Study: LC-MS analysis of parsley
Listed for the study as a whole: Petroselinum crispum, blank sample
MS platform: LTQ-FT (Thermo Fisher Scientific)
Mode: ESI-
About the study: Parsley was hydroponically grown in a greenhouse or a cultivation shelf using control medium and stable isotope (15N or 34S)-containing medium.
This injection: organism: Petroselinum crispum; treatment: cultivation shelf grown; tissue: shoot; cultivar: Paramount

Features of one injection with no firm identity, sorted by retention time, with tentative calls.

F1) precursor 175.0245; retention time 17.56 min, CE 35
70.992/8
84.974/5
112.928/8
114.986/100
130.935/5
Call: Reads as inorganic or metal-containing ion.

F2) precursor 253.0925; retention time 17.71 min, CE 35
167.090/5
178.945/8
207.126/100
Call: Ion formula probably C9H17O8-. This scan alone may not settle the call. Some main peaks are unassigned, so the spectrum may be mixed.

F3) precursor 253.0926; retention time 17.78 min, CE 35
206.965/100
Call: Ion formula probably C9H17O8-. This scan alone may not settle the call. Some main peaks are unassigned, so the spectrum may be mixed.

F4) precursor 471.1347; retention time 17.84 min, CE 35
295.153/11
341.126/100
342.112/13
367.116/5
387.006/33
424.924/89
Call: Ion formula probably C17H27O15-. This ion alone may not settle the call. Some main peaks are unassigned, so the spectrum may be mixed.

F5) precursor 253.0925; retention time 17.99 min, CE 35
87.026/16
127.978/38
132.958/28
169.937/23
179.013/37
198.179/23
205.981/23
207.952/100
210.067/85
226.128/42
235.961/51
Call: Ion formula probably C9H17O8-. Some main peaks are unassigned, so the spectrum may be mixed.

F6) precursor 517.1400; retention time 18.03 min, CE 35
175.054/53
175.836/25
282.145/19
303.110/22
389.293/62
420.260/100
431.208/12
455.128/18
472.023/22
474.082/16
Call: Ion formula probably C18H29O17-. This scan alone may not settle the call. Some main peaks are unassigned, so the spectrum may be mixed.

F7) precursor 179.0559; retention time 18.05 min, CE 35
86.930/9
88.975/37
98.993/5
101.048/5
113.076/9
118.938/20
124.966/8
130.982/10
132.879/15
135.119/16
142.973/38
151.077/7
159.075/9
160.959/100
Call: Ion formula probably C6H11O6-. Some main peaks are unassigned, so the spectrum may be mixed.

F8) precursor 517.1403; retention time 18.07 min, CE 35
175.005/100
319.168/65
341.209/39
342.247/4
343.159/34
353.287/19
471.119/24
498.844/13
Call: Ion formula probably C18H29O17-. This scan alone may not settle the call. Some main peaks are unassigned, so the spectrum may be mixed.

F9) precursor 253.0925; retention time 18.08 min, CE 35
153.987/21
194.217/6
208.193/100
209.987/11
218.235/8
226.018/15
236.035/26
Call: Ion formula probably C9H17O8-. Some main peaks are unassigned, so the spectrum may be mixed.

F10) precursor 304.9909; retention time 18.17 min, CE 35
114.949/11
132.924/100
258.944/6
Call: Reads as inorganic or metal-containing ion.

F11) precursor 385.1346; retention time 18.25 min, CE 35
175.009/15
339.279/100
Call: Ion formula probably C14H25O12-. This scan alone may not settle the call. Some main peaks are unassigned, so the spectrum may be mixed.

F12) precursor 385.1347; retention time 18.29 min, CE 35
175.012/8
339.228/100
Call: Ion formula probably C14H25O12-. This scan alone may not settle the call. Some main peaks are unassigned, so the spectrum may be mixed.

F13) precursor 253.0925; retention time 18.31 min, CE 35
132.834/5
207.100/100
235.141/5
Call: Ion formula probably C9H17O8-. Some main peaks are unassigned, so the spectrum may be mixed.

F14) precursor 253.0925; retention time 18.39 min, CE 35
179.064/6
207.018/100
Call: The ion is C9H17O8-. This scan alone may not settle the call. Some main peaks are unassigned, so the spectrum may be mixed.

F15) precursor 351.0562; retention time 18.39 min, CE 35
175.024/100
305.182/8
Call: Ion formula probably C12H15O12-. This ion alone may not settle the call.

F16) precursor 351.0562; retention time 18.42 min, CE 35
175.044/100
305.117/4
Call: Ion formula probably C12H15O12-. This ion alone may not settle the call.

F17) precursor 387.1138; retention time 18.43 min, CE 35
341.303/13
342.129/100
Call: Ion formula probably C13H23O13-. This scan alone may not settle the call. Some main peaks are unassigned, so the spectrum may be mixed.

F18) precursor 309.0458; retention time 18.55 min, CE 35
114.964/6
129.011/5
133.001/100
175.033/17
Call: Reads as inorganic or metal-containing ion. This scan alone may not settle the call.

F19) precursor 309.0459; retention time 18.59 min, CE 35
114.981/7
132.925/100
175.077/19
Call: Reads as inorganic or metal-containing ion. This scan alone may not settle the call.

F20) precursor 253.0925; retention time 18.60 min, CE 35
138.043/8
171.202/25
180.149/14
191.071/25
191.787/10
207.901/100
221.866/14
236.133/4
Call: The ion is C9H17O8-. This scan alone may not settle the call. Some main peaks are unassigned, so the spectrum may be mixed.

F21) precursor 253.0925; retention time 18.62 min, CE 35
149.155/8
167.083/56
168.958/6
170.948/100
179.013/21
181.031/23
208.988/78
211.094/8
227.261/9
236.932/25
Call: The ion is C9H17O8-. This scan alone may not settle the call. Some main peaks are unassigned, so the spectrum may be mixed.

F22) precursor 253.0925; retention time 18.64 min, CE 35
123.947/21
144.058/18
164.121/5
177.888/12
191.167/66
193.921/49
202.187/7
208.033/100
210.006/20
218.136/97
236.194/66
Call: The ion is C9H17O8-. This scan alone may not settle the call. Some main peaks are unassigned, so the spectrum may be mixed.
